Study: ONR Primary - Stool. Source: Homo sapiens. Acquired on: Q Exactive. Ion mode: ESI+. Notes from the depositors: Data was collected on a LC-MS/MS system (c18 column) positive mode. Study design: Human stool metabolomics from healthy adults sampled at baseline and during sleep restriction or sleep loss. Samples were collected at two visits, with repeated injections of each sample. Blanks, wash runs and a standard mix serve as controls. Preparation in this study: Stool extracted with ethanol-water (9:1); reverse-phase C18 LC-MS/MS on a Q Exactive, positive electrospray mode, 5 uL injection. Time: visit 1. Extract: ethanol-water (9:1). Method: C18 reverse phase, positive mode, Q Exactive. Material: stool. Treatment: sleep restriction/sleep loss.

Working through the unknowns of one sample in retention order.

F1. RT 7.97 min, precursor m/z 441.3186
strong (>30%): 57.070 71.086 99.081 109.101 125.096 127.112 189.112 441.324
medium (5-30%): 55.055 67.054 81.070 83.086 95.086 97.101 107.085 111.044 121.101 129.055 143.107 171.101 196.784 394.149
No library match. Formula: undetermined. Fragments with one fitting formula: 171.101 C9H15O3+, 143.107 C8H15O2+, 129.055 C6H9O3+, 127.112 C8H15O+, 111.044 C6H7O2+, 109.101 C8H13+, 107.085 C8H11+, 99.081 C6H11O+, 97.101 C7H13+, 95.086 C7H11+, 83.086 C6H11+, 81.070 C6H9+, 71.086 C5H11+, 67.054 C5H7+, 57.070 C4H9+.

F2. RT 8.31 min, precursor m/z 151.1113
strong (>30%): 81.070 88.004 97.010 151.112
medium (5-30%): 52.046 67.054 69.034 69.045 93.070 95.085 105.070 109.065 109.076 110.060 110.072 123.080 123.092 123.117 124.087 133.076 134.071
The ion is C10H15O+.

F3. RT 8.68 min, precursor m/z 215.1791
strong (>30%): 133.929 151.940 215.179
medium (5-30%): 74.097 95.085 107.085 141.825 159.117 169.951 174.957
Ion formula probably C16H23+. This spectrum alone may not be enough to confirm it. Some main peaks are unassigned, so the spectrum may be mixed.
